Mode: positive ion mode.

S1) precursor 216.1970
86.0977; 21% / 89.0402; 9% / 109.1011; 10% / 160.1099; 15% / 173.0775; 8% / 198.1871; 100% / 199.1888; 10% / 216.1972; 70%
Mass differences fit H2O to 198.1871. Ion formula C12H26NO2+; adduct and structure open. This scan alone may not settle the call. Observed at 173 s.

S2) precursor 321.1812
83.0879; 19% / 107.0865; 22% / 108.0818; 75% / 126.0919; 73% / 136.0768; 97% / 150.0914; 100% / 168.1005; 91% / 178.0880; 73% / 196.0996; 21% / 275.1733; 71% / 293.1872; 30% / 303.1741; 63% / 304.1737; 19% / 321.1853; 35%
Mass differences fit CO to 293.1872. Ion formula C17H25N2O4+; adduct and structure open. This scan alone may not settle the call. Observed at 170 s.

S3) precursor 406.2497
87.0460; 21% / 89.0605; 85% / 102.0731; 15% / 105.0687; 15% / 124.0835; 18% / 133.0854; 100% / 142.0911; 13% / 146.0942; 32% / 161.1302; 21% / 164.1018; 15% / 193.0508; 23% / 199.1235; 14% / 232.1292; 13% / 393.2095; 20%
Low-mass fragments fit 89.0605 C4H9O2+. Often a marker: 89.0605 (polyethylene glycol unit); isomers are possible. Formula: undetermined. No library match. Observed at 163 s.

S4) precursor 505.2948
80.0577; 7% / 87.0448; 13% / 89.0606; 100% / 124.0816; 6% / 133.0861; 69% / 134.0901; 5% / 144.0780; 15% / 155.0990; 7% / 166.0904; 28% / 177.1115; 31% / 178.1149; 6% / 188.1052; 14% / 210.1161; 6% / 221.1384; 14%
Low-mass fragments fit 89.0606 C4H9O2+, 87.0448 C4H7O2+. Often a marker: 89.0606 (polyethylene glycol unit); isomers are possible. Formula: undetermined. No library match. Observed at 165 s.

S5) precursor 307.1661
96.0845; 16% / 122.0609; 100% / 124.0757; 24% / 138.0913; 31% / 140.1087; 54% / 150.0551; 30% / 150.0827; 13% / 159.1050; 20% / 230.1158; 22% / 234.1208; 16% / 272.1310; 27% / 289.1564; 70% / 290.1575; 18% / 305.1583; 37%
Mass differences fit H2O to 289.1564, H2O + NH3 to 272.1310. Main product ions: 289.1564 C16H21N2O3+, 122.0609 C7H8NO+. Best ion formula, uncertain: C16H23N2O4+. Estimated probability 0.59. Observed at 166 s.

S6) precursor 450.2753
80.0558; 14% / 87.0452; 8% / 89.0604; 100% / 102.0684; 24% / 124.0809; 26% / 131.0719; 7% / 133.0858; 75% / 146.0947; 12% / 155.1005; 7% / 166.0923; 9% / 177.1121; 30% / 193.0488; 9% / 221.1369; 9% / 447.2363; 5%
Low-mass fragments fit 89.0604 C4H9O2+, 87.0452 C4H7O2+. Often a marker: 89.0604 (polyethylene glycol unit); isomers are possible. Formula: undetermined. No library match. Observed at 164 s.

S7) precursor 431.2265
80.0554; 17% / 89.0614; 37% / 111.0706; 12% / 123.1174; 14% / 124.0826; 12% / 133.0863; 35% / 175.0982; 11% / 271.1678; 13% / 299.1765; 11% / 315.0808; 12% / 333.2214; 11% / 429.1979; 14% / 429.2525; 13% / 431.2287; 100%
Best ion formula, uncertain: C19H36NaO9+. Another ion of the same compound would help confirm this. Observed at 173 s.

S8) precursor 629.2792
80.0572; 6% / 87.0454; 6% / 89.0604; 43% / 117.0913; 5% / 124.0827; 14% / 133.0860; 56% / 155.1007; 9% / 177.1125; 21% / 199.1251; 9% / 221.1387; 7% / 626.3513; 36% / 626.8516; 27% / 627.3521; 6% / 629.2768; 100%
C28H46NaO14+; most likely C28H46O14 as [M+Na]+. No structure assigned. Another ion of the same compound would help confirm this. Estimated probability 0.87. Observed at 170 s.

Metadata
Organism: Homo sapiens
Mass spectrometer: maXis
Study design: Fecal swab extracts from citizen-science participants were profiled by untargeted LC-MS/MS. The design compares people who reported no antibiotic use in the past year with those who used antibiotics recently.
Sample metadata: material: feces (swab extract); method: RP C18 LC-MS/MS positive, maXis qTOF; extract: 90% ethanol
Project: AMG 500 antibiotics 09222016
